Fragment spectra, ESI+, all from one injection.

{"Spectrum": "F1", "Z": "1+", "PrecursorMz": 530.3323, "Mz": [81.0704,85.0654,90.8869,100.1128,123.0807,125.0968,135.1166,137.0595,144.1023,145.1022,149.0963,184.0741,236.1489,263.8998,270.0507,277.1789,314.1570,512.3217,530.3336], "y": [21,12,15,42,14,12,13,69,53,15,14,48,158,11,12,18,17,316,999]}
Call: Ion formula probably C27H48NO9+. Eluted at 435 s.
Assigned peaks: 81.0704 C6H9+; 100.1128 C6H14N+; 123.0807 C8H11O+; 135.1166 C10H15+; 137.0595 C8H9O2+; 144.1023 C7H14NO2+; 149.0963 C10H13O+; 184.0741 C9H12O4+•; 236.1489 C10H22NO5+; 512.3217 C27H46NO8+; 530.3336 C27H48NO9+ (precursor)

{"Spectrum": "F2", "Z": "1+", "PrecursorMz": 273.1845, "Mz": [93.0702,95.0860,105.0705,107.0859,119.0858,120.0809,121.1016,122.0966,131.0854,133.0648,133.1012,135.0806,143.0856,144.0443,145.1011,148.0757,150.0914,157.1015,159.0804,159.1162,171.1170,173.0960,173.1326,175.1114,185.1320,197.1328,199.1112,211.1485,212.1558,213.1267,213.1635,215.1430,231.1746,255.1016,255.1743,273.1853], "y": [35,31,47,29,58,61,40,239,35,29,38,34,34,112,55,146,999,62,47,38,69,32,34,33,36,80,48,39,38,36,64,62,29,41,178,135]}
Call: Ion formula C18H25O2+; adduct and structure open. Much of the strong signal is not assigned to this ion. Eluted at 440 s.

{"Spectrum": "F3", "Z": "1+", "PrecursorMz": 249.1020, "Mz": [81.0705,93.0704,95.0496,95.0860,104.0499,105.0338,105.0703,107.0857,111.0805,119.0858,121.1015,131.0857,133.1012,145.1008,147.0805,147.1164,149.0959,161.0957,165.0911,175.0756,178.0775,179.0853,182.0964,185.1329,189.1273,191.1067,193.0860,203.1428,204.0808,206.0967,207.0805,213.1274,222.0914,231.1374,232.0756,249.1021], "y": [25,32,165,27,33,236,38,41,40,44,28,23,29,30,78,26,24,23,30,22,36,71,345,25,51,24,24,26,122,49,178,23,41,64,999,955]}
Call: [M+H]+ of C16H12N2O; a weak lead is 2-cyano-3,3-diphenylprop-2-enamide, N#CC(C(N)=O)=C(c1ccccc1)c1ccccc1 or something close to it. Eluted at 455 s.
Chance of each structure for C16H12N2O [M+H]+: 2-cyano-3,3-diphenylprop-2-enamide, N#CC(C(N)=O)=C(c1ccccc1)c1ccccc1: 0.27; something else: 0.73
Assigned peaks: 95.0496 C6H7O+; 105.0338 C7H5O+; 179.0853 C14H11+; 182.0964 C13H12N+; 204.0808 C15H10N+; 206.0967 C15H12N+; 207.0805 C15H11O+; 222.0914 C15H12NO+; 232.0756 C16H10NO+; 249.1021 C16H13N2O+ (precursor)

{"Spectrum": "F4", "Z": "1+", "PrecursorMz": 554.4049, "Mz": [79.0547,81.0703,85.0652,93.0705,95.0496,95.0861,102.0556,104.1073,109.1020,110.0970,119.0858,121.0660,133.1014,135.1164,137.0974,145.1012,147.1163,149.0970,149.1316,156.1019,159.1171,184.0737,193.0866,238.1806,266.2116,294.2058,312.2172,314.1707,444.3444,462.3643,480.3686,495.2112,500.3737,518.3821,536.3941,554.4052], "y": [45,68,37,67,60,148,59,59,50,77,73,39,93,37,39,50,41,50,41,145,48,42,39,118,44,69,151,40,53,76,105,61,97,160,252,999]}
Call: C31H56NO7+; most likely C31H55NO7 as [M+H]+. No structure assigned. Eluted at 472 s.
Assigned peaks: 79.0547 C6H7+; 81.0703 C6H9+; 85.0652 C5H9O+; 93.0705 C7H9+; 95.0496 C6H7O+; 95.0861 C7H11+; 102.0556 C4H8NO2+; 104.1073 C5H14NO+; 109.1020 C8H13+; 110.0970 C7H12N+; 119.0858 C9H11+; 135.1164 C10H15+; 147.1163 C11H15+; 149.0970 C10H13O+; 156.1019 C8H14NO2+; 184.0737 C9H12O4+•; 193.0866 C11H13O3+; 238.1806 C14H24NO2+; 266.2116 C16H28NO2+; 312.2172 C17H30NO4+; 480.3686 C28H50NO5+; 500.3737 C31H50NO4+; 536.3941 C31H54NO6+; 554.4052 C31H56NO7+ (precursor)

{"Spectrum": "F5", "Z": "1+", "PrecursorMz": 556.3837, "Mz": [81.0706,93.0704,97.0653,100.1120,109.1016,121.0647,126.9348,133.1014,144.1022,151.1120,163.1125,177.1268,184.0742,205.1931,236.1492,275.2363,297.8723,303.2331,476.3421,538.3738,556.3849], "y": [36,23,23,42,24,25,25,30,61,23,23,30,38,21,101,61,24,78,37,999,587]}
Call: Ion formula probably C30H54NO8+. Eluted at 475 s.
Assigned peaks: 100.1120 C6H14N+; 144.1022 C7H14NO2+; 236.1492 C10H22NO5+; 303.2331 C20H31O2+; 538.3738 C30H52NO7+; 556.3849 C30H54NO8+ (precursor)

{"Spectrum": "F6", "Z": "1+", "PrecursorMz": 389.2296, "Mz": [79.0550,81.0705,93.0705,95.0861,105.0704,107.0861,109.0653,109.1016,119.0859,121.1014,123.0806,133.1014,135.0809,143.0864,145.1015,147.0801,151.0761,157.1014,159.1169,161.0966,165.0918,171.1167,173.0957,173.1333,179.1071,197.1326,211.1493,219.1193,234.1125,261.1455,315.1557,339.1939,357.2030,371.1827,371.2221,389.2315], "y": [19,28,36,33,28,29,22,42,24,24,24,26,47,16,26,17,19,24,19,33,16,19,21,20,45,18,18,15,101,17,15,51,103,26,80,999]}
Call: C21H34NaO5+; most likely C21H34O5 as [M+Na]+. No structure assigned. Eluted at 486 s.
Assigned peaks: 79.0550 C6H7+; 81.0705 C6H9+; 93.0705 C7H9+; 95.0861 C7H11+; 105.0704 C8H9+; 107.0861 C8H11+; 109.0653 C7H9O+; 109.1016 C8H13+; 119.0859 C9H11+; 123.0806 C8H11O+; 143.0864 C11H11+; 147.0801 C10H11O+; 151.0761 C9H11O2+; 157.1014 C12H13+; 161.0966 C11H13O+; 165.0918 C10H13O2+; 171.1167 C13H15+; 173.0957 C12H13O+; 173.1333 C13H17+; 179.1071 C11H15O2+; 197.1326 C15H17+; 211.1493 C16H19+; 357.2030 C20H30NaO4+; 389.2315 C21H34NaO5+ (precursor)

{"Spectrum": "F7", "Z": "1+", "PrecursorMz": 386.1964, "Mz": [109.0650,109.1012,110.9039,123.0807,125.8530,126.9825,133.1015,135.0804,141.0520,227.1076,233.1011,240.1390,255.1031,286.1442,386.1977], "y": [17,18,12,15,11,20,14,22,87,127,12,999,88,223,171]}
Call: [M+H]+ of C22H27NO5, probably Boc-N-Me-Tyr(Bzl)-OH, CN(C(=O)OC(C)(C)C)C(Cc1ccc(OCc2ccccc2)cc1)C(=O)O. Eluted at 499 s.
Chance of each structure for C22H27NO5 [M+H]+: Boc-N-Me-Tyr(Bzl)-OH, CN(C(=O)OC(C)(C)C)C(Cc1ccc(OCc2ccccc2)cc1)C(=O)O: 0.70; something else: 0.30
Assigned peaks: 227.1076 C15H15O2+; 240.1390 C16H18NO+; 286.1442 C17H20NO3+ (*N(C)C(Cc1ccc(OCc2ccccc2)cc1)C(=O)O); 386.1977 C22H28NO5+ (precursor)

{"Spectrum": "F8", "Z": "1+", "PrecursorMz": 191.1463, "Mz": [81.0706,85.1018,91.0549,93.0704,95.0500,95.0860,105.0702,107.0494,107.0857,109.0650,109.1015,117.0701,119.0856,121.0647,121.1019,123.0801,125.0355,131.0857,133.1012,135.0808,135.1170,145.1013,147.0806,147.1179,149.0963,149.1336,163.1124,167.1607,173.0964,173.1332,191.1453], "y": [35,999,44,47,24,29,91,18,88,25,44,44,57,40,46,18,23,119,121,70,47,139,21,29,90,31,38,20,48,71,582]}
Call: Ion formula probably C10H23OS+. Eluted at 513 s.
Assigned peaks: 85.1018 C6H13+; 109.1015 C8H13+; 191.1453 C10H23OS+ (precursor)

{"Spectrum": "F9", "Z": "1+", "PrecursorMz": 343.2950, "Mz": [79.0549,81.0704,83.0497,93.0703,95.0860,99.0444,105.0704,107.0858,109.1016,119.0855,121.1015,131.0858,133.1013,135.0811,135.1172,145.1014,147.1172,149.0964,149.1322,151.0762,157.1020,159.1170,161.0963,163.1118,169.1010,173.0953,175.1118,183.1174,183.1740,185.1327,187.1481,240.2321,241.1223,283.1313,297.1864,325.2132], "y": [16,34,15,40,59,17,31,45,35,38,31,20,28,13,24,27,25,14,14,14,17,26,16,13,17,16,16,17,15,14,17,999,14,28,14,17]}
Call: Ion formula C19H39N2O3+; adduct and structure open. Likely class: Carboxylic acids and derivatives. Eluted at 518 s.
Chance of each structure: Lauramidopropyl betaine, CCCCCCCCCCCC(=O)NCCC[N+](C)(C)CC(=O)[O-] as [M+H]+: 0.30; acetyloxy-[3-(dodecanoylamino)propyl]-dimethylazanium, CCCCCCCCCCCC(=O)NCCC[N+](C)(C)OC(C)=O as [M]+: 0.05; something else: 0.65
Assigned peaks: 93.0703 C7H9+; 95.0860 C7H11+; 107.0858 C8H11+; 240.2321 C15H30NO+

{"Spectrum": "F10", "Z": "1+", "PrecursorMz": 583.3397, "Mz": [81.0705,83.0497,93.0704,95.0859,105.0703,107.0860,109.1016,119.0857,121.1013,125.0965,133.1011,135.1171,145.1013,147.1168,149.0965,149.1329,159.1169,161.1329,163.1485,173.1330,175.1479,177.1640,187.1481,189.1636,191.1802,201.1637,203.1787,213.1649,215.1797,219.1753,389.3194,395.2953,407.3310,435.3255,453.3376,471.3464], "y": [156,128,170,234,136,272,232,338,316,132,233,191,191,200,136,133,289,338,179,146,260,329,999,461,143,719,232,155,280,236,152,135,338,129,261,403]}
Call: By mass alone: 173.1330 C13H17+, 163.1485 C12H19+, 161.1329 C12H17+, 149.1329 C11H17+, 149.0965 C10H13O+, 147.1168 C11H15+, 135.1171 C10H15+, 125.0965 C8H13O+, 119.0857 C9H11+, 109.1016 C8H13+, 107.0860 C8H11+, 105.0703 C8H9+, 95.0859 C7H11+, 93.0704 C7H9+, 83.0497 C5H7O+, 81.0705 C6H9+. Candidate ion formulas, none certain: C31H52O8P+ (96% of fragment height). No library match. Eluted at 522 s.

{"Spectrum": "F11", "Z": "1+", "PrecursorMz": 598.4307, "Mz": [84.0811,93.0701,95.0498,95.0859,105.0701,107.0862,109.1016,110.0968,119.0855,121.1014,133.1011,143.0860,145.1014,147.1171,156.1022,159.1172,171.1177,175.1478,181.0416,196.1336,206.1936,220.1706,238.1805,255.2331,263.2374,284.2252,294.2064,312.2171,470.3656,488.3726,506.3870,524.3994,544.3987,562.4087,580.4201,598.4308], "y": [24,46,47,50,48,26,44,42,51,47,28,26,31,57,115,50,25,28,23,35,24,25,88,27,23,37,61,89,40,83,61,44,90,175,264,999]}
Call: Ion formula probably C33H60NO8+. Eluted at 532 s.
Assigned peaks: 84.0811 C5H10N+; 93.0701 C7H9+; 95.0498 C6H7O+; 95.0859 C7H11+; 105.0701 C8H9+; 107.0862 C8H11+; 109.1016 C8H13+; 110.0968 C7H12N+; 119.0855 C9H11+; 143.0860 C11H11+; 147.1171 C11H15+; 156.1022 C8H14NO2+; 171.1177 C13H15+; 175.1478 C13H19+; 196.1336 C11H18NO2+; 220.1706 C14H22NO+; 238.1805 C14H24NO2+; 255.2331 C16H31O2+; 263.2374 C18H31O+; 294.2064 C17H28NO3+; 312.2171 C17H30NO4+; 488.3726 C30H50NO4+; 580.4201 C33H58NO7+; 598.4308 C33H60NO8+ (precursor)

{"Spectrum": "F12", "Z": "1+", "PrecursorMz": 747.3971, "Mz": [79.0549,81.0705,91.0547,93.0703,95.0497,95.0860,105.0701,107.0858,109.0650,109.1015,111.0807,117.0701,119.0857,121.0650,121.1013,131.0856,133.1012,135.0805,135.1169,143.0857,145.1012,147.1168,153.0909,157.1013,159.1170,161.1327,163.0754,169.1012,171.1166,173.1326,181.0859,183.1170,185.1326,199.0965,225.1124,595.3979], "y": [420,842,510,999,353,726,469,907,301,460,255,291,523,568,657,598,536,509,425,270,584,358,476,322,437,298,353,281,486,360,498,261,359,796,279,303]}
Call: Candidate ion formulas, none certain: C37H63O13S+ (100% of fragment height). The first would be C37H62O13S as [M+H]+. If C37H63O13S+: assigned ions: 225.1124 C12H17O4+, 199.0965 C10H15O4+, 185.1326 C14H17+, 183.1170 C14H15+, 181.0859 C10H13O3+, 173.1326 C13H17+, 171.1166 C13H15+, 169.1012 C13H13+, 163.0754 C10H11O2+, 161.1327 C12H17+, 157.1013 C12H13+, 153.0909 C9H13O2+, 147.1168 C11H15+, 143.0857 C11H11+, 135.1169 C10H15+, 131.0856 C10H11+, 121.0650 C8H9O+, 119.0857 C9H11+, 117.0701 C9H9+, 111.0807 C7H11O+, 109.1015 C8H13+, 109.0650 C7H9O+, 107.0858 C8H11+, 105.0701 C8H9+, 95.0860 C7H11+, 95.0497 C6H7O+, 93.0703 C7H9+, 91.0547 C7H7+, 81.0705 C6H9+, 79.0549 C6H7+. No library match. Eluted at 550 s.

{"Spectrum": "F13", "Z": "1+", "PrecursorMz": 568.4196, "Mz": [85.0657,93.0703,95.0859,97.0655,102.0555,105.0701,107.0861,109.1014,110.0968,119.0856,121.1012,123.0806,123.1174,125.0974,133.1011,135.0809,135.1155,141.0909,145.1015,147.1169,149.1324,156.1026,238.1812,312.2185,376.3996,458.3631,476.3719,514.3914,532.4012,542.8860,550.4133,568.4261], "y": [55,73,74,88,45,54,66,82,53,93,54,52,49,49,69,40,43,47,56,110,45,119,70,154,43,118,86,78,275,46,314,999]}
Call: Precursor loses 2 H2O to 532.4012. By mass alone: 156.1026 C8H14NO2+, 149.1324 C11H17+, 147.1169 C11H15+, 141.0909 C8H13O2+, 123.1174 C9H15+, 123.0806 C8H11O+, 119.0856 C9H11+, 110.0968 C7H12N+, 109.1014 C8H13+, 107.0861 C8H11+, 105.0701 C8H9+, 102.0555 C4H8NO2+, 97.0655 C6H9O+, 95.0859 C7H11+, 93.0703 C7H9+. No formula scored well. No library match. Eluted at 552 s.

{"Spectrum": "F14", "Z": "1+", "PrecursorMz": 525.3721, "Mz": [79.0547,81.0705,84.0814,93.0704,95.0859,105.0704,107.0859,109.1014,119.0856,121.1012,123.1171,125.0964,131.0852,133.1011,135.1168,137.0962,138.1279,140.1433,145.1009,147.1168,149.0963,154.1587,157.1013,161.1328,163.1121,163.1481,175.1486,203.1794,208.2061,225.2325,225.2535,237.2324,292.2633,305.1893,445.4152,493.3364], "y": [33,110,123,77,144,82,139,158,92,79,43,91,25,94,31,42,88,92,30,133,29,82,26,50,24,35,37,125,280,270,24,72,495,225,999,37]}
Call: Ion formula probably C29H53N2O4S+. Eluted at 564 s.
Assigned peaks: 81.0705 C6H9+; 84.0814 C5H10N+; 93.0704 C7H9+; 95.0859 C7H11+; 105.0704 C8H9+; 107.0859 C8H11+; 109.1014 C8H13+; 119.0856 C9H11+; 123.1171 C9H15+; 125.0964 C8H13O+; 137.0962 C9H13O+; 138.1279 C9H16N+; 140.1433 C9H18N+; 147.1168 C11H15+; 154.1587 C10H20N+; 161.1328 C12H17+; 203.1794 C15H23+; 208.2061 C14H26N+; 225.2325 C14H29N2+; 237.2324 C15H29N2+; 292.2633 C19H34NO+; 305.1893 C14H29N2O3S+; 445.4152 C29H53N2O+

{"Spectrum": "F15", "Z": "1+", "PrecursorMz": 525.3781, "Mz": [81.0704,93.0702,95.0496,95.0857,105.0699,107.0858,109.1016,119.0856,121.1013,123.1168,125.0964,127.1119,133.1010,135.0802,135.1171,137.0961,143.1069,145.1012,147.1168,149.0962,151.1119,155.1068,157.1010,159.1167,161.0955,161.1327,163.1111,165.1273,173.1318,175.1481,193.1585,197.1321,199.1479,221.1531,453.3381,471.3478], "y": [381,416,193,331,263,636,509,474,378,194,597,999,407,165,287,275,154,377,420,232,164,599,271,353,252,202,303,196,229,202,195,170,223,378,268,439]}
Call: C30H53O7+; most likely C30H52O7 as [M+H]+. No structure assigned. Likely class: Prenol lipids. Eluted at 576 s.
Assigned peaks: 81.0704 C6H9+; 93.0702 C7H9+; 95.0496 C6H7O+; 95.0857 C7H11+; 105.0699 C8H9+; 107.0858 C8H11+; 109.1016 C8H13+; 119.0856 C9H11+; 123.1168 C9H15+; 125.0964 C8H13O+; 127.1119 C8H15O+; 135.1171 C10H15+; 137.0961 C9H13O+; 143.1069 C8H15O2+; 147.1168 C11H15+; 149.0962 C10H13O+; 151.1119 C10H15O+; 155.1068 C9H15O2+; 157.1010 C12H13+; 161.0955 C11H13O+; 161.1327 C12H17+; 163.1111 C11H15O+; 165.1273 C11H17O+; 173.1318 C13H17+; 175.1481 C13H19+; 193.1585 C13H21O+; 197.1321 C15H17+; 199.1479 C15H19+; 221.1531 C14H21O2+; 453.3381 C30H45O3+; 471.3478 C30H47O4+

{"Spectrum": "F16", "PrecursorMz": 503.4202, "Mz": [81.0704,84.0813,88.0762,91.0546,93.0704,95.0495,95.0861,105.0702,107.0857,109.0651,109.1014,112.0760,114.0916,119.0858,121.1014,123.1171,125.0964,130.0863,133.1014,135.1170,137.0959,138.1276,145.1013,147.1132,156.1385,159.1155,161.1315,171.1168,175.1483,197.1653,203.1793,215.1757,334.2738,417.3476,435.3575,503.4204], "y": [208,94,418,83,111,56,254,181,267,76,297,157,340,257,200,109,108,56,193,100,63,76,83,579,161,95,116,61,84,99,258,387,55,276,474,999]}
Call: Ion formula probably C31H55N2O3+. Eluted at 578 s.
Assigned peaks: 81.0704 C6H9+; 84.0813 C5H10N+; 88.0762 C4H10NO+; 91.0546 C7H7+; 93.0704 C7H9+; 95.0495 C6H7O+; 95.0861 C7H11+; 105.0702 C8H9+; 107.0857 C8H11+; 109.0651 C7H9O+; 109.1014 C8H13+; 112.0760 C6H10NO+; 114.0916 C6H12NO+; 119.0858 C9H11+; 123.1171 C9H15+; 125.0964 C8H13O+; 130.0863 C6H12NO2+; 135.1170 C10H15+; 137.0959 C9H13O+; 138.1276 C9H16N+; 147.1132 C6H15N2O2+; 156.1385 C9H18NO+; 171.1168 C13H15+; 175.1483 C13H19+; 197.1653 C11H21N2O+; 203.1793 C15H23+; 215.1757 C11H23N2O2+; 334.2738 C21H36NO2+; 417.3476 C26H45N2O2+; 435.3575 C26H47N2O3+; 503.4204 C31H55N2O3+ (precursor)

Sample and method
Source given for the study: environmental samples
Mass spectrometer: Q Exactive
Preparation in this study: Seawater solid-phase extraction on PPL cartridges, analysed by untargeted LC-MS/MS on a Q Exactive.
Material: coastal sea water DOM
Extract: PPL solid-phase extraction
Study: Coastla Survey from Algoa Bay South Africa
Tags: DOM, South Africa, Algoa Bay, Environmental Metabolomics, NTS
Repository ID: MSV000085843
